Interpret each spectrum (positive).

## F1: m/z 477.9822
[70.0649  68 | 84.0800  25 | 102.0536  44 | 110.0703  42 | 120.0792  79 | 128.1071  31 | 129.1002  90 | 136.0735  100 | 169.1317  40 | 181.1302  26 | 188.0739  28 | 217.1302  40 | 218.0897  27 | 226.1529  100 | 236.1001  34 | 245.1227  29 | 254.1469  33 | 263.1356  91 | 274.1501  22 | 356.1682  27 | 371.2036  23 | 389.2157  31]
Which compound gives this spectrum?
By mass alone: 102.0536 C4H8NO2+, 84.0800 C5H10N+, 70.0649 C4H8N+. No confident formula. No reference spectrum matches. RT = 3.6 min

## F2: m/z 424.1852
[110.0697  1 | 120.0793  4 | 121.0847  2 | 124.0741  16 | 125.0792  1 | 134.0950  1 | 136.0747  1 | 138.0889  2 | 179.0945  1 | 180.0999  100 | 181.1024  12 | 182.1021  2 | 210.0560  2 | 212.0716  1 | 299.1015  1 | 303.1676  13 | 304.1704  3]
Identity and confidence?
Best ion formula, uncertain: C21H27N3NaO5+. This ion alone may not settle the call. RT = 3.6 min

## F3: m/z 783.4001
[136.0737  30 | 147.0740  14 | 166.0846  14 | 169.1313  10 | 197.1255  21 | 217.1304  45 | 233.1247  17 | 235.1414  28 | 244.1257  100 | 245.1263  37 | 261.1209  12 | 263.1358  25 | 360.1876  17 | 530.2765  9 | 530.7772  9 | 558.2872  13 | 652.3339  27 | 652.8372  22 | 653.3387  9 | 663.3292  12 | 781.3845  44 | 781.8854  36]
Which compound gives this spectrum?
By mass alone: 147.0740 C5H11N2O3+. No confident formula. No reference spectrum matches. RT = 3.6 min

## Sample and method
Organism: Mus musculus
Acquired on: impact
Study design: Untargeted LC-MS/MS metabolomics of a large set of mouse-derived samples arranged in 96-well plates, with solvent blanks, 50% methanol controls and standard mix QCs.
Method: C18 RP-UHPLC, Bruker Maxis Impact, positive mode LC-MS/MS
